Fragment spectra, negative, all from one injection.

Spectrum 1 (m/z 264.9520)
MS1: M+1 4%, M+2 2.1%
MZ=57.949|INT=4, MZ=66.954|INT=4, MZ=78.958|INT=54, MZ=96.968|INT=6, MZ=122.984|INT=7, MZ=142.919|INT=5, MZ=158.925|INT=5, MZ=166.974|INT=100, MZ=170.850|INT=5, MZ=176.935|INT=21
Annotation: Likely 2,3-Bisphosphoglyceric acid, O=C(O)C(COP(=O)(O)O)OP(=O)(O)O (C3H8O10P2, [M-H]-). RT = 0.5 min CE 32.5.
Chance of each structure for C3H8O10P2 [M-H]-: 0.81 2,3-Bisphosphoglyceric acid, O=C(O)C(COP(=O)(O)O)OP(=O)(O)O | 0.03 O=C(O)C(CO)OP(=O)(O)OP(=O)(O)O | 0.16 something else
Peak assignments: 176.935: H3O7P2- | 166.974: C3H4O6P- | 158.925: HO6P2-

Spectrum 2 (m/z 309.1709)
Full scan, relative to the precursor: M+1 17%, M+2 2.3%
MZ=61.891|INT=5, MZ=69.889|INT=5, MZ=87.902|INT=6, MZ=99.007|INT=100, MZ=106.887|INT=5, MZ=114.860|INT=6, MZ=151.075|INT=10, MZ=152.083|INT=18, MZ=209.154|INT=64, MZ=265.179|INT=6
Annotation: Composition C17H25O5-; not identified further. This scan alone may not settle the call. RT = 0.9 min CE 32.5.

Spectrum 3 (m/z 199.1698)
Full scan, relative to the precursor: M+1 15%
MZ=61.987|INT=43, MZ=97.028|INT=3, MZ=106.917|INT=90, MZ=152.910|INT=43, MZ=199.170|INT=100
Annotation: Best ion formula, uncertain: C12H23O2-. Some main peaks are unassigned, so the spectrum may be mixed. RT = 2.0 min CE 32.5.

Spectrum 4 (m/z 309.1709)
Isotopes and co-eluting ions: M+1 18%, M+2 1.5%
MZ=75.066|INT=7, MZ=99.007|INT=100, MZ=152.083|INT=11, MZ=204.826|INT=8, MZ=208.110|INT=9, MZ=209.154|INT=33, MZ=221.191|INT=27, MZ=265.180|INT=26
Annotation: Composition C17H25O5-; not identified further. RT = 0.6 min CE 32.5.

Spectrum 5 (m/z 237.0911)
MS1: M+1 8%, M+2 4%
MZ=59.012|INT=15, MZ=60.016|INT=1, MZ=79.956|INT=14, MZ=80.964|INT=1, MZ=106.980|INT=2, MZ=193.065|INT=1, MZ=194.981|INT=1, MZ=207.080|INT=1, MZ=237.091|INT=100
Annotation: Likely 4-(2-Hydroxyethyl)-1-piperazineethanesulfonic acid, O=S(=O)(O)CCN1CCN(CCO)CC1 (C8H18N2O4S, [M-H]-). RT = 0.9 min CE 32.5.

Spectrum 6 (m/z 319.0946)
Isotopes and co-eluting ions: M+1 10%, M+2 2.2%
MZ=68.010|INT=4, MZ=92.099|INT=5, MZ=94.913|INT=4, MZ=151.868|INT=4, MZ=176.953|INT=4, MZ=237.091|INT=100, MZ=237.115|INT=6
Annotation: Tentative formulas, best first: C18H14F3O2- (score 0.99, explains 44%). Top candidate: [M-H]- of C18H15F3O2. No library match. RT = 0.5 min CE 32.5.

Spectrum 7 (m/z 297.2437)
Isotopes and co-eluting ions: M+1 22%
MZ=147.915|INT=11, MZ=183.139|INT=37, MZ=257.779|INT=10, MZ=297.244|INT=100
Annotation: Tentatively the lipid FA 18:1;O (C18H34O3, [M-H]-). RT = 2.0 min CE 32.5.
Peak assignments: 297.244: C18H33O3- (precursor) | 183.139: C11H19O2-

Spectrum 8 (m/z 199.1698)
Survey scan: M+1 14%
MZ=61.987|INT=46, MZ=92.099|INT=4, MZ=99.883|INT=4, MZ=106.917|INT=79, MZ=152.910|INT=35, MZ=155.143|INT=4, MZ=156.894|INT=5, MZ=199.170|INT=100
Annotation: Best ion formula, uncertain: C12H23O2-. Some main peaks are unassigned, so the spectrum may be mixed. RT = 1.9 min CE 32.5.

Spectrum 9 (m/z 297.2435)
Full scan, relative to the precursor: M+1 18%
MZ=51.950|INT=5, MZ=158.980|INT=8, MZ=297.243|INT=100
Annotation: Composition C18H33O3-; not identified further. This scan alone may not settle the call. RT = 2.1 min CE 32.5.

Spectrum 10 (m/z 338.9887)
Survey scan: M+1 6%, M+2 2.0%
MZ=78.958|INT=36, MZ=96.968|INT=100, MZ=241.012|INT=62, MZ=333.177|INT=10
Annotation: Composition C6H13O12P2-; not identified further. RT = 0.5 min CE 32.5.

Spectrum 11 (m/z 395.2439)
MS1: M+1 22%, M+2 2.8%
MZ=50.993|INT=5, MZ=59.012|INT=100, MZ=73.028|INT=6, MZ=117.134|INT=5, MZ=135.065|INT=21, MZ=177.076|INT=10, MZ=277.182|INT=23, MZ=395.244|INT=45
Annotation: Best ion formula, uncertain: C22H35O6-. This ion alone may not settle the call. RT = 1.8 min CE 32.5.

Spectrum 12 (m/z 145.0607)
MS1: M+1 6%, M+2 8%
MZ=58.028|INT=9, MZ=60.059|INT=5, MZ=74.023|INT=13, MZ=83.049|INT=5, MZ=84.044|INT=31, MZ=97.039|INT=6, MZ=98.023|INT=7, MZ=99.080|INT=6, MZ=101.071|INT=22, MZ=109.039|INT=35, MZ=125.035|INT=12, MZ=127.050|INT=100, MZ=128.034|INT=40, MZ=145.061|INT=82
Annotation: Precursor loses NH3 to 128.034, H2O to 127.050, 2 H2O to 109.039, CO2 to 101.071. No confident formula. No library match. RT = 0.5 min CE 32.5.

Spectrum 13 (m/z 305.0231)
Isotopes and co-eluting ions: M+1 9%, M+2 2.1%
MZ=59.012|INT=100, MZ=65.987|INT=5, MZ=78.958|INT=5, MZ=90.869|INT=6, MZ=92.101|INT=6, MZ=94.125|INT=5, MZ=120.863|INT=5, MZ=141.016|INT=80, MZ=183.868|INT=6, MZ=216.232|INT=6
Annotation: Likely salt cluster ion: C8H12O8Na3-. This scan alone may not settle the call. RT = 0.4 min CE 32.5.

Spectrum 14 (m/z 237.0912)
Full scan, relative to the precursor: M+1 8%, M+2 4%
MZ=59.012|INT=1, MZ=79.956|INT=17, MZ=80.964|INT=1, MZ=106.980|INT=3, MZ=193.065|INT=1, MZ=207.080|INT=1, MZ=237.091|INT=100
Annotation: Composition C8H17N2O4S-; not identified further. This scan alone may not settle the call. RT = 0.4 min CE 32.5.

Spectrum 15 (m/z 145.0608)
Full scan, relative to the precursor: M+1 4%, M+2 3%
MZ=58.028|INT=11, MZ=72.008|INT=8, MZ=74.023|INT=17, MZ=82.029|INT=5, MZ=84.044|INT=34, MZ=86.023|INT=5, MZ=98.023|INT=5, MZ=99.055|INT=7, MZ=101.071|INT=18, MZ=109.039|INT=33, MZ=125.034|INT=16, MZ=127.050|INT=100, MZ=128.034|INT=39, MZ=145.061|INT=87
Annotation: Precursor loses NH3 to 128.034, H2O to 127.050, 2 H2O to 109.039, CO2 to 101.071. No confident formula. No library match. RT = 0.4 min CE 32.5.

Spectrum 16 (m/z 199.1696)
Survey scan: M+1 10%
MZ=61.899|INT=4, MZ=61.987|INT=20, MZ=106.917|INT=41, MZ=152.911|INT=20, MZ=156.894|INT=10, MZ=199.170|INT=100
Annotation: Best ion formula, uncertain: C12H23O2-. RT = 1.6 min CE 32.5.

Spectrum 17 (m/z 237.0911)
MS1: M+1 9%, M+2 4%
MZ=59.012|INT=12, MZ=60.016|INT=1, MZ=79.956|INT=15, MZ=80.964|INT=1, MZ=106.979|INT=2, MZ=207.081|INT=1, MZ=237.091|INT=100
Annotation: Likely 4-(2-Hydroxyethyl)-1-piperazineethanesulfonic acid, O=S(=O)(O)CCN1CCN(CCO)CC1 (C8H18N2O4S, [M-H]-). RT = 0.7 min CE 32.5.

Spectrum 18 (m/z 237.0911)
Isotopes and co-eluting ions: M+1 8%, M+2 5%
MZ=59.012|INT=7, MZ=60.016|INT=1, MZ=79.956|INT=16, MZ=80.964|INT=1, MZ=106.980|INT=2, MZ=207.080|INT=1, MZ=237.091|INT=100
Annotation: Likely 4-(2-Hydroxyethyl)-1-piperazineethanesulfonic acid, O=S(=O)(O)CCN1CCN(CCO)CC1 (C8H18N2O4S, [M-H]-). RT = 0.6 min CE 32.5.

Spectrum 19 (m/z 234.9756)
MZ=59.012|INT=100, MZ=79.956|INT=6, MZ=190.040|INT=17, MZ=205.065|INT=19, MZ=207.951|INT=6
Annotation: Reads as inorganic or metal-containing ion. This scan alone may not settle the call. The spectrum may be mixed. RT = 0.4 min CE 32.5.

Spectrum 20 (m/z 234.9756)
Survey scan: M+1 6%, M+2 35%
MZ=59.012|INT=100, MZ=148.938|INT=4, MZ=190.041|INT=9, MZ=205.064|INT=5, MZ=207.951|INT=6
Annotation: Reads as inorganic or metal-containing ion. This scan alone may not settle the call. RT = 0.6 min CE 32.5.

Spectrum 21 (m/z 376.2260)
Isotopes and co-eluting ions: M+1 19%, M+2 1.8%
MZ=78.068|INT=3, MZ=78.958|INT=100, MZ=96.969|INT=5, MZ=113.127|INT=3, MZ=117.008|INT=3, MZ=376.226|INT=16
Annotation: Best ion formula, uncertain: C18H35NO5P-. RT = 2.0 min CE 32.5.

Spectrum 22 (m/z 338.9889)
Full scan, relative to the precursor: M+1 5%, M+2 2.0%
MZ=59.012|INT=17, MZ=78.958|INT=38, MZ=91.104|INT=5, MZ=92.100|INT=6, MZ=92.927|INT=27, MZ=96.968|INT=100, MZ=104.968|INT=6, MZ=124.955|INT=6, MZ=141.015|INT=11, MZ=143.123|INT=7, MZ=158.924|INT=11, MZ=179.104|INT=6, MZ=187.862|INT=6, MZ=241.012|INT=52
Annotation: Composition C6H13O12P2-; not identified further. RT = 0.4 min CE 32.5.

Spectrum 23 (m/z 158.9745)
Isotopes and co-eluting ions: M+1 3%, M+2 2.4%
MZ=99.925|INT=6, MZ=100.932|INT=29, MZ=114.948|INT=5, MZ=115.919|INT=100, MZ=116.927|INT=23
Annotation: Reads as inorganic or metal-containing ion. RT = 1.4 min CE 32.5.

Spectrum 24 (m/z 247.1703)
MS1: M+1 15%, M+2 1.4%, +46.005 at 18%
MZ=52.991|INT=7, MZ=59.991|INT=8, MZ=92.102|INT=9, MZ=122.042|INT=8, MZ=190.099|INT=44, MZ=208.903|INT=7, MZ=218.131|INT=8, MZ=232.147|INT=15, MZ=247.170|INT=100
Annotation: Best ion formula, uncertain: C16H23O2-. RT = 1.4 min CE 32.5.
Chance of each structure for C16H24O2 [M-H]-: 0.16 3',5'-Bis(tert-butyl)-4'-hydroxyacetophenone, CC(=O)c1cc(C(C)(C)C)c(O)c(C(C)(C)C)c1 | 0.03 2-tert-butyl-5-cyclohexylbenzene-1,4-diol, CC(C)(C)c1cc(O)c(C2CCCCC2)cc1O | 0.81 something else
Peak assignments: 247.170: C16H23O2- (precursor) | 232.147: C15H20O2-• | 218.131: C14H18O2-• | 190.099: C12H14O2-•

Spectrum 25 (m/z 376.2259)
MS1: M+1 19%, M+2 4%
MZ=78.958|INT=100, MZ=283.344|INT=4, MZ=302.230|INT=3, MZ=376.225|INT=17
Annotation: Composition C18H35NO5P-; not identified further. This scan alone may not settle the call. RT = 2.3 min CE 32.5.

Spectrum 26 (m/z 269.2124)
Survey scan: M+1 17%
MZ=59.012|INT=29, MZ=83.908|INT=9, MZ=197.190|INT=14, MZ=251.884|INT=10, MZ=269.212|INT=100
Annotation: Composition C16H29O3-; not identified further. RT = 2.0 min CE 32.5.

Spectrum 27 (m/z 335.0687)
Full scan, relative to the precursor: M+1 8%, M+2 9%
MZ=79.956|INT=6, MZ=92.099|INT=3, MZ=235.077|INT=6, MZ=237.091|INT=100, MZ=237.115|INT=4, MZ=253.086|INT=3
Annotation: Precursor loses H3PO4 to 237.091. Tentative formulas, best first: C16H16O6P- (score 0.54, explains 36%). Top candidate: [M-H]- of C16H17O6P. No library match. RT = 0.4 min CE 32.5.

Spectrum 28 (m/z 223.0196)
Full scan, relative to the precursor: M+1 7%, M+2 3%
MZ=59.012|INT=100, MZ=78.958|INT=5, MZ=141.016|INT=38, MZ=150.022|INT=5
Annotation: Likely salt cluster ion: C6H9O6Na2-. RT = 0.4 min CE 32.5.

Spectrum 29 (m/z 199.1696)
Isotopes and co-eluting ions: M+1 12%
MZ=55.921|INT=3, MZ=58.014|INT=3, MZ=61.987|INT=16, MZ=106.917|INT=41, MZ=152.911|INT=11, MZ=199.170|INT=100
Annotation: Best ion formula, uncertain: C12H23O2-. RT = 1.7 min CE 32.5.

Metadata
Species: Homo sapiens
MS platform: Thermo Q Exactive Orbitrap
Study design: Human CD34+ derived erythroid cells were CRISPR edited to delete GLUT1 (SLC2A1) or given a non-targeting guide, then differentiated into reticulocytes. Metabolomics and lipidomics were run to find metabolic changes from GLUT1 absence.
Preparation in this study: 10 million reticulocytes extracted in cold MeOH:MeCN:H2O (5:3:2); UHPLC-MS on Thermo Q Exactive, positive and negative polarity, metabolomics and lipidomics; LipidSearch for lipids.
This injection: material: cultured CD34+-derived reticulocytes; method: lipidomics, negative mode; extract: MeOH:MeCN:H2O (5:3:2)
Title: Complete absence of GLUT1 does not impair human terminal erythroid differentiation
